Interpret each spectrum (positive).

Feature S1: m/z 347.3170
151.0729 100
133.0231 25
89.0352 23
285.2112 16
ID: Composition C20H43O4+; not identified further. A better scan would help confirm this. Some main peaks are unassigned, so the spectrum may be mixed. RT 6.8 min.

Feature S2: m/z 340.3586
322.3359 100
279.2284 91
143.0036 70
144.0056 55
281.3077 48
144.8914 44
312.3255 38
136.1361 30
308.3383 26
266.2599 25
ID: Ion formula probably C22H46NO+. Another ion of the same compound would help confirm this. Some main peaks are unassigned, so the spectrum may be mixed. RT 5.0 min.

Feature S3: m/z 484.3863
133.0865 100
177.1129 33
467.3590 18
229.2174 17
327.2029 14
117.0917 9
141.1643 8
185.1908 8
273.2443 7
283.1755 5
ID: Tentatively CCCCCCCCCCOCCOCCOCCOCCOCCOCCOCCO or a related isomer (C24H50O8, [M+NH4]+). Likely class: Organooxygen compounds. RT 6.1 min.
Structure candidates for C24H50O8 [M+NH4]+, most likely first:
  CCCCCCCCCCOCCOCCOCCOCCOCCOCCOCCO, p=56%
  CC(C)CCCCCCCOCCOCCOCCOCCOCCOCCOCCO, p=4%
  something else, p=40%
Assigned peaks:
  117.0917 = C6H13O2+
  133.0865 = C6H13O3+
  141.1643 = C10H21+
  177.1129 = C8H17O4+
  185.1908 = C12H25O+
  229.2174 = C14H29O2+
  283.1755 = C12H27O7+
  327.2029 = C14H31O8+
  467.3590 = C24H51O8+ (NH3 lost)

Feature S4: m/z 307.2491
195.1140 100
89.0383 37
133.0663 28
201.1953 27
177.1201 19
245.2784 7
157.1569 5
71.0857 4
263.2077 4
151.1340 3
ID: Composition C16H35O5+; not identified further. A better scan would help confirm this. Some main peaks are unassigned, so the spectrum may be mixed. RT 4.9 min.

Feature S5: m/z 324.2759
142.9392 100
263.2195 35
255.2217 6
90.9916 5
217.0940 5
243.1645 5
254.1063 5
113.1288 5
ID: Composition C16H38NO5+; not identified further. Another ion of the same compound would help confirm this. Some main peaks are unassigned, so the spectrum may be mixed. RT 4.9 min.

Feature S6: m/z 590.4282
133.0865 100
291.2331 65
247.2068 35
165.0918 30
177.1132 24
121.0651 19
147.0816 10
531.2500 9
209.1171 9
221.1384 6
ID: Tentatively CCCCCCCCCc1ccc(OCCOCCOCCOCCOCCOCCOCCOCCO)cc1 or a related isomer (C31H56O9, [M+NH4]+). Likely class: Phenol ethers. RT 6.7 min.
Structure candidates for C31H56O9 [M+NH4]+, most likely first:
  CCCCCCCCCc1ccc(OCCOCCOCCOCCOCCOCCOCCOCCO)cc1, p=40%
  CCCCCCC(C)(C)c1ccc(OCCOCCOCCOCCOCCOCCOCCOCCO)cc1, p=8%
  CCCCC(CCCC)c1ccc(OCCOCCOCCOCCOCCOCCOCCOCCO)cc1, p=4%
  CCC(C)CCC(CC)c1ccc(OCCOCCOCCOCCOCCOCCOCCOCCO)cc1, p=4%
  something else, p=44%
Assigned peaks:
  121.0651 = C8H9O+
  147.0816 = C10H11O+
  165.0918 = C10H13O2+
  247.2068 = C17H27O+
  291.2331 = C19H31O2+

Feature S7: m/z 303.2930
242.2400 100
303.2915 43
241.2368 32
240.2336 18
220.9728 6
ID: Ion formula probably C17H37N2O2+. What was isolated is the M+2 isotope of that ion. RT 5.2 min.

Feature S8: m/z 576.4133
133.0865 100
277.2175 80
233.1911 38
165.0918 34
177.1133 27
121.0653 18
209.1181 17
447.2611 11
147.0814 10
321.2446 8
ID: Tentatively Anapoe-X-114, CC(C)(C)CC(C)(C)c1ccc(OCCOCCOCCOCCOCCOCCOCCOCCO)cc1 (C30H54O9, [M+NH4]+). RT 5.9 min.
Structure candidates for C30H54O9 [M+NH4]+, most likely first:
  Anapoe-X-114, CC(C)(C)CC(C)(C)c1ccc(OCCOCCOCCOCCOCCOCCOCCOCCO)cc1, p=61%
  something else, p=39%
Assigned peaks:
  121.0653 = C8H9O+
  133.0865 = C6H13O3+
  147.0814 = C10H11O+
  165.0918 = C10H13O2+
  177.1133 = C8H17O4+
  209.1181 = C12H17O3+
  233.1911 = C16H25O+
  277.2175 = C18H29O2+
  447.2611 = C22H39O9+

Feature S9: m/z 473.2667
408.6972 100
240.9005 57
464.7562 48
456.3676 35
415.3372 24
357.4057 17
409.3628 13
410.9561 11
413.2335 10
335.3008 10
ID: Ion formula probably C26H37N2O6+. A better scan would help confirm this. Some main peaks are unassigned, so the spectrum may be mixed. RT 5.3 min.

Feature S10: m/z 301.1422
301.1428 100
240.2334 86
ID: Ion formula probably C16H22NaO4+. RT 6.1 min.

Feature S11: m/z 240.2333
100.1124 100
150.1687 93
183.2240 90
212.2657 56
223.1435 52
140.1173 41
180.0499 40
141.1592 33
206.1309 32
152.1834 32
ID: Ion formula probably C15H30NO+. Some main peaks are unassigned, so the spectrum may be mixed. RT 6.0 min.

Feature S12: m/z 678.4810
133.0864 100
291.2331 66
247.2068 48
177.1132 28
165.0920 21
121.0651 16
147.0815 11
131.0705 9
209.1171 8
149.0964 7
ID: Tentatively CCCCCCCCCc1ccc(OCCOCCOCCOCCOCCOCCOCCOCCOCCOCCO)cc1 or a related isomer (C35H64O11, [M+NH4]+). Likely class: Phenol ethers. RT 6.6 min.
Structure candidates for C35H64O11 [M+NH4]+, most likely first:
  CCCCCCCCCc1ccc(OCCOCCOCCOCCOCCOCCOCCOCCOCCOCCO)cc1, p=34%
  CC(C)CC(C)CC(C)c1ccc(OCCOCCOCCOCCOCCOCCOCCOCCOCCOCCO)cc1, p=6%
  CCC(C)CCC(CC)c1ccc(OCCOCCOCCOCCOCCOCCOCCOCCOCCOCCO)cc1, p=6%
  CCCCCCC(C)(C)c1ccc(OCCOCCOCCOCCOCCOCCOCCOCCOCCOCCO)cc1, p=4%
  CC(C)CCCCCCc1ccc(OCCOCCOCCOCCOCCOCCOCCOCCOCCOCCO)cc1, p=3%
  something else, p=47%
Assigned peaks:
  121.0651 = C8H9O+
  131.0705 = C6H11O3+
  133.0864 = C6H13O3+
  147.0815 = C10H11O+
  149.0964 = C10H13O+
  165.0920 = C10H13O2+
  177.1132 = C8H17O4+
  247.2068 = C17H27O+
  291.2331 = C19H31O2+

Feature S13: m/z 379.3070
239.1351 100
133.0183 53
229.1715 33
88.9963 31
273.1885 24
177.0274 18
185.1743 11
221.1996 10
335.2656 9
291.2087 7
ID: Composition C20H43O6+; not identified further. A better scan would help confirm this. Some main peaks are unassigned, so the spectrum may be mixed. RT 6.4 min.

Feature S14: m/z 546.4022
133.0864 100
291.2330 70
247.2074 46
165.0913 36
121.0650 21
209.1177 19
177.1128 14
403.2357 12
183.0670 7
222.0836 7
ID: Tentatively CCCCCCCCCc1ccc(OCCOCCOCCOCCOCCOCCOCCO)cc1 or a related isomer (C29H52O8, [M+NH4]+). RT 5.0 min.
Structure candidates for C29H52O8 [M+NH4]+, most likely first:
  CCCCCCCCCc1ccc(OCCOCCOCCOCCOCCOCCOCCO)cc1, p=21%
  CCCCCCC(C)(C)c1ccc(OCCOCCOCCOCCOCCOCCOCCO)cc1, p=17%
  something else, p=62%
Assigned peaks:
  121.0650 = C8H9O+
  165.0913 = C10H13O2+
  209.1177 = C12H17O3+
  247.2074 = C17H27O+
  291.2330 = C19H31O2+
  403.2357 = C20H35O8+

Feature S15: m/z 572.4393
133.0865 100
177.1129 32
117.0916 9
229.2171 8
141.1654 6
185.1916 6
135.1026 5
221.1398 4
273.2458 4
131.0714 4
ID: Tentatively CCCCCCCCCCOCCOCCOCCOCCOCCOCCOCCOCCOCCO or a related isomer (C28H58O10, [M+NH4]+). Likely class: Organooxygen compounds. RT 5.9 min.
Structure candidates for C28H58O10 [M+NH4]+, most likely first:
  CCCCCCCCCCOCCOCCOCCOCCOCCOCCOCCOCCOCCO, p=50%
  CC(C)CCCCCCCOCCOCCOCCOCCOCCOCCOCCOCCOCCO, p=5%
  something else, p=45%
Assigned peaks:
  117.0916 = C6H13O2+
  133.0865 = C6H13O3+
  135.1026 = C6H15O3+
  141.1654 = C10H21+
  177.1129 = C8H17O4+
  185.1916 = C12H25O+
  221.1398 = C10H21O5+
  229.2171 = C14H29O2+

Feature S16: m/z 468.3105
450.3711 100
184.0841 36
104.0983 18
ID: Composition C22H47NO7P+; not identified further. A better scan would help confirm this. Some main peaks are unassigned, so the spectrum may be mixed. RT 6.3 min.

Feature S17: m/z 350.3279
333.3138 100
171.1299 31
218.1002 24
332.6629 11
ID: Ion formula probably C19H44NO4+. Another ion of the same compound would help confirm this. Some main peaks are unassigned, so the spectrum may be mixed. RT 6.2 min.

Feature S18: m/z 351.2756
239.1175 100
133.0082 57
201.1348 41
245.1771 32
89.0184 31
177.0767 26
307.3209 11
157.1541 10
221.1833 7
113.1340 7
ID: Composition C18H39O6+; not identified further. A better scan would help confirm this. Some main peaks are unassigned, so the spectrum may be mixed. RT 4.8 min.

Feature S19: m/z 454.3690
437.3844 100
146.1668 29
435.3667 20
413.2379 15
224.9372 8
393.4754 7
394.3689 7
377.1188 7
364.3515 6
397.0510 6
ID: Ion formula probably C30H48NO2+. A better scan would help confirm this. Some main peaks are unassigned, so the spectrum may be mixed. RT 6.4 min.

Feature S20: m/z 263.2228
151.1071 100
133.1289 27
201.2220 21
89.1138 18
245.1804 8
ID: Composition C14H31O4+; not identified further. A better scan would help confirm this. Some main peaks are unassigned, so the spectrum may be mixed. RT 5.1 min.

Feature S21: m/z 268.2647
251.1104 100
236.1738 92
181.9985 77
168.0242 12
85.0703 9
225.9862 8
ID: Ion formula probably C17H34NO+. A better scan would help confirm this. Some main peaks are unassigned, so the spectrum may be mixed. RT 6.5 min.

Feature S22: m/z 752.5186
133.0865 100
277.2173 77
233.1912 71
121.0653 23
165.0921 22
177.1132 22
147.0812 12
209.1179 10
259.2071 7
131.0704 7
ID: Tentatively CC(C)(C)CC(C)(C)c1ccc(OCCOCCOCCOCCOCCOCCOCCOCCOCCOCCOCCOCCO)cc1 or a related isomer (C38H70O13, [M+NH4]+). RT 5.7 min.
Structure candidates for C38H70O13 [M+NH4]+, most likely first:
  CC(C)(C)CC(C)(C)c1ccc(OCCOCCOCCOCCOCCOCCOCCOCCOCCOCCOCCOCCO)cc1, p=42%
  CCCCCCCCc1ccc(OCCOCCOCCOCCOCCOCCOCCOCCOCCOCCOCCOCCO)cc1, p=17%
  something else, p=41%
Assigned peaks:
  121.0653 = C8H9O+
  131.0704 = C6H11O3+
  133.0865 = C6H13O3+
  147.0812 = C10H11O+
  165.0921 = C10H13O2+
  177.1132 = C8H17O4+
  209.1179 = C12H17O3+
  233.1912 = C16H25O+
  259.2071 = C18H27O+
  277.2173 = C18H29O2+

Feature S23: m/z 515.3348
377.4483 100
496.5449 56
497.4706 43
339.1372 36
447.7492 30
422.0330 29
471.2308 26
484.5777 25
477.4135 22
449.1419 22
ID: Ion formula probably C26H47N2O8+. Another ion of the same compound would help confirm this. Some main peaks are unassigned, so the spectrum may be mixed. RT 4.9 min.

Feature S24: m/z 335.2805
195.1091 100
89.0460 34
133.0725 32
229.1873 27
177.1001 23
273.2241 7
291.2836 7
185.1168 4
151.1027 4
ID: Composition C18H39O5+; not identified further. A better scan would help confirm this. Some main peaks are unassigned, so the spectrum may be mixed. RT 6.5 min.

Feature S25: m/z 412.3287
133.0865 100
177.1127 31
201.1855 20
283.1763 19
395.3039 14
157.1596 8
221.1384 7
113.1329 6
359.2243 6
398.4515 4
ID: Tentatively CCCCCCCCOCCOCCOCCOCCOCCOCCO (C20H42O7, [M+NH4]+). Likely class: Organooxygen compounds. RT 4.8 min.
Structure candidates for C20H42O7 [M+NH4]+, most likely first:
  CCCCCCCCOCCOCCOCCOCCOCCOCCO, p=54%
  something else, p=46%
Assigned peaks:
  113.1329 = C8H17+
  133.0865 = C6H13O3+
  157.1596 = C10H21O+
  177.1127 = C8H17O4+
  201.1855 = C12H25O2+
  221.1384 = C10H21O5+
  283.1763 = C12H27O7+

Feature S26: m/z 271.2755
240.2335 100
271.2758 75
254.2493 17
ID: Tentatively N-[3-(methylamino)propyl]dodecanamide, CCCCCCCCCCCC(=O)NCCCNC or a related isomer (C16H34N2O, [M+H]+). RT 5.7 min.
Structure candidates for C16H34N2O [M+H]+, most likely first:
  N-[3-(methylamino)propyl]dodecanamide, CCCCCCCCCCCC(=O)NCCCNC, p=67%
  something else, p=33%
Assigned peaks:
  240.2335 = C15H30NO+ (CH5N lost)
  254.2493 = C16H32NO+ (NH3 lost)
  271.2758 = C16H35N2O+ precursor

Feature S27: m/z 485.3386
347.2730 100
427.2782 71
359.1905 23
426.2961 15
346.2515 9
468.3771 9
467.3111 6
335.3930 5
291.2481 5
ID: Ion formula probably C29H45N2O4+. A better scan would help confirm this. RT 6.0 min.

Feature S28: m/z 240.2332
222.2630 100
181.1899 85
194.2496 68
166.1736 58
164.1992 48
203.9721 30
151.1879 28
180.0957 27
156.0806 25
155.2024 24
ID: Ion formula probably C15H30NO+. A better scan would help confirm this. Some main peaks are unassigned, so the spectrum may be mixed. RT 5.6 min.

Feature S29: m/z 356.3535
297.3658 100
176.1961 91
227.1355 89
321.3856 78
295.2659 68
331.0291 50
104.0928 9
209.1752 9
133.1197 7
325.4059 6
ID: Ion formula probably C22H46NO2+. Some main peaks are unassigned, so the spectrum may be mixed. RT 5.2 min.

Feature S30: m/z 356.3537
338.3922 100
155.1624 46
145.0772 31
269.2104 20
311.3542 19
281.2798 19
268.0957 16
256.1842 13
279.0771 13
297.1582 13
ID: Ion formula probably C22H46NO2+. Some main peaks are unassigned, so the spectrum may be mixed. RT 5.6 min.

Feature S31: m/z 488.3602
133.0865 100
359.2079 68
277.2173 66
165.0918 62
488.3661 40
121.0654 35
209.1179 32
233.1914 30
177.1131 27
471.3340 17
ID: Likely CC(C)(C)CC(C)(C)c1ccc(OCCOCCOCCOCCOCCOCCO)cc1 (C26H46O7, [M+NH4]+). Likely class: Benzene and substituted derivatives. RT 6.1 min.
Structure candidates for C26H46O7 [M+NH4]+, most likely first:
  CC(C)(C)CC(C)(C)c1ccc(OCCOCCOCCOCCOCCOCCO)cc1, p=73%
  something else, p=27%
Assigned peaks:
  121.0654 = C8H9O+
  165.0918 = C10H13O2+
  209.1179 = C12H17O3+
  233.1914 = C16H25O+ (*CCOc1ccc(C(C)(C)CC(C)(C)C)cc1)
  359.2079 = C18H31O7+ (*c1ccc(OCCOCCOCCOCCOCCOCCO)cc1)
  471.3340 = C26H47O7+ (NH3 lost)
  488.3661 = C26H50NO7+ precursor

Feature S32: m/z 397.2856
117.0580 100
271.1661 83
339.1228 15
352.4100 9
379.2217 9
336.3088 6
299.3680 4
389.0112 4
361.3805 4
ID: Ion formula probably C25H37N2O2+. A better scan would help confirm this. RT 5.2 min.
Assigned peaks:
  117.0580 = C8H7N+•

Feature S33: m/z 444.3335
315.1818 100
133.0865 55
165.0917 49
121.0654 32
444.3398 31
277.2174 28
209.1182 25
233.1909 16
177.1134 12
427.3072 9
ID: Likely CC(C)(C)CC(C)(C)c1ccc(OCCOCCOCCOCCOCCO)cc1 (C24H42O6, [M+NH4]+). Likely class: Benzene and substituted derivatives. RT 6.3 min.
Structure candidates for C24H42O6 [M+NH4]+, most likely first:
  CC(C)(C)CC(C)(C)c1ccc(OCCOCCOCCOCCOCCO)cc1, p=71%
  CCCCCC(C)(C)c1ccc(OCCOCCOCCOCCOCCO)cc1, p=4%
  something else, p=25%
Assigned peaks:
  121.0654 = C8H9O+
  165.0917 = C10H13O2+
  209.1182 = C12H17O3+
  233.1909 = C16H25O+ (*CCOc1ccc(C(C)(C)CC(C)(C)C)cc1)
  315.1818 = C16H27O6+ (*c1ccc(OCCOCCOCCOCCOCCO)cc1)
  427.3072 = C24H43O6+ (NH3 lost)

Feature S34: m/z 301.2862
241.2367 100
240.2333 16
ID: Ion formula probably C17H37N2O2+. Some main peaks are unassigned, so the spectrum may be mixed. RT 5.3 min.

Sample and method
Source: Homo sapiens
Acquired on: LTQ Orbitrap Velos
Strain: HEK293T
Treatment: viral protein orf7a plasmid
Material: cells
Time: 48 h
Data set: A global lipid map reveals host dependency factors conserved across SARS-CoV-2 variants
